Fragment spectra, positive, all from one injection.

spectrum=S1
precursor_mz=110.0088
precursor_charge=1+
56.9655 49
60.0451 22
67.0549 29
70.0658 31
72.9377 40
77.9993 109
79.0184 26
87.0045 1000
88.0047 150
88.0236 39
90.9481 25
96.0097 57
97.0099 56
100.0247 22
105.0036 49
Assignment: Reads as magnesium adduct ion (MgC3H4NO2+). Estimated probability 0.94. Retention time: 3.4 min.

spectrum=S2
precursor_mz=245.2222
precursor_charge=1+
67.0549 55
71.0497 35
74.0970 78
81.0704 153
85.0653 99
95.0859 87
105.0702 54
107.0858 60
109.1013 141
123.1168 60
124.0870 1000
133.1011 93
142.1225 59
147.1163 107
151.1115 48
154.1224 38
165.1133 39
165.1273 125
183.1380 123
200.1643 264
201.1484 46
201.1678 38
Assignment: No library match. No confident formula. Precursor loses C2H7N to 200.1643. Fragments with one fitting formula: 142.1225 C8H16NO+, 123.1168 C9H15+, 109.1013 C8H13+, 85.0653 C5H9O+, 74.0970 C4H12N+. Retention time: 3.4 min.

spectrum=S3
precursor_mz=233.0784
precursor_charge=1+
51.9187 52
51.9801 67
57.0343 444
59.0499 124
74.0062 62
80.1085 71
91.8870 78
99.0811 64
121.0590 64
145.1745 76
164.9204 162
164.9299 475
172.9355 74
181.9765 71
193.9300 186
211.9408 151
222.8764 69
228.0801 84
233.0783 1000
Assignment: Ion formula C11H14NaO4+; adduct and structure open. A better scan would help confirm this. Retention time: 3.4 min.

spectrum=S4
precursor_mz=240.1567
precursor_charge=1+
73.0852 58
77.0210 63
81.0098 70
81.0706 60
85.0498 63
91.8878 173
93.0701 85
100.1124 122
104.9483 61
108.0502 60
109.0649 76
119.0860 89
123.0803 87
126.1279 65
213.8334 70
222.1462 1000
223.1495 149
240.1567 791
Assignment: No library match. Ranked ion formulas (unconfirmed): C11H23NNaO3+ 0.21. Precursor loses H2O to 222.1462. Fragments with one fitting formula: 126.1279 C8H16N+, 100.1124 C6H14N+. Retention time: 3.4 min.

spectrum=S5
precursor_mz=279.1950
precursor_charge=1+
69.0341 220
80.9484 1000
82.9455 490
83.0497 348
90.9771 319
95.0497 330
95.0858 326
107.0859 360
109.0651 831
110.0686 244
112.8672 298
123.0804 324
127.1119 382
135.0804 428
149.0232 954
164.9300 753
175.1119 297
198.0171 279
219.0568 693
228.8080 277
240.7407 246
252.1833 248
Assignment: Ion formula probably C17H27O3+. A better scan would help confirm this. Retention time: 3.5 min.

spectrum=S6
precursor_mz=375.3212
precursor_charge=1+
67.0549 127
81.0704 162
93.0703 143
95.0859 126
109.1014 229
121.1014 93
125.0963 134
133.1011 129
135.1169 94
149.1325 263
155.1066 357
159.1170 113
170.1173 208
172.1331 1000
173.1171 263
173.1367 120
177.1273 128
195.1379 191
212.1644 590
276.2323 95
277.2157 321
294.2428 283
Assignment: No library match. Ranked ion formulas (unconfirmed): C20H43N2O4+ 0.55. Under C20H43N2O4+: peaks explained: 294.2428 C18H32NO2+, 276.2323 C18H30NO+, 195.1379 C12H19O2+, 177.1273 C12H17O+, 173.1171 C9H17O3+, 172.1331 C9H18NO2+, 170.1173 C9H16NO2+, 159.1170 C12H15+, 155.1066 C9H15O2+, 149.1325 C11H17+, 135.1169 C10H15+, 133.1011 C10H13+, 125.0963 C8H13O+, 121.1014 C9H13+, 109.1014 C8H13+, 95.0859 C7H11+, 93.0703 C7H9+, 81.0704 C6H9+, 67.0549 C5H7+. Retention time: 3.5 min.

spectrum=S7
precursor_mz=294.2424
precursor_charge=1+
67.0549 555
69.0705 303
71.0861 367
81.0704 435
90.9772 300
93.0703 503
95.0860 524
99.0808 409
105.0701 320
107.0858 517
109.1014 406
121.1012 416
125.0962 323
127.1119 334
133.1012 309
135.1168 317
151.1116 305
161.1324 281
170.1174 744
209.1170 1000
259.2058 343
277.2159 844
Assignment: Ion formula C18H32NO2+; adduct and structure open. Estimated probability 0.97. Retention time: 3.5 min.
Peaks:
- 277.2159 = C18H29O2+
- 259.2058 = C18H27O+
- 170.1174 = C9H16NO2+
- 161.1324 = C12H17+
- 151.1116 = C10H15O+
- 135.1168 = C10H15+
- 133.1012 = C10H13+
- 127.1119 = C8H15O+
- 125.0962 = C8H13O+
- 121.1012 = C9H13+
- 109.1014 = C8H13+
- 107.0858 = C8H11+
- 105.0701 = C8H9+
- 99.0808 = C6H11O+
- 95.0860 = C7H11+
- 93.0703 = C7H9+
- 81.0704 = C6H9+
- 71.0861 = C5H11+
- 69.0705 = C5H9+
- 67.0549 = C5H7+

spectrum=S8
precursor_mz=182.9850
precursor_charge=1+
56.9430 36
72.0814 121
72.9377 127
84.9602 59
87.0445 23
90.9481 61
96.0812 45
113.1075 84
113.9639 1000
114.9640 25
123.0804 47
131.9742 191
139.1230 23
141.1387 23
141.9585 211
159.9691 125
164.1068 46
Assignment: Likely inorganic or metal-containing ion. Estimated probability 0.80. Retention time: 3.6 min.

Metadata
Sample origin: Homo sapiens
Instrument: Q Exactive
Study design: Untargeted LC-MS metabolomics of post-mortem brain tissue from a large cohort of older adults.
Material: brain tissue
Data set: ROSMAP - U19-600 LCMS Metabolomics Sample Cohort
Keywords: brain
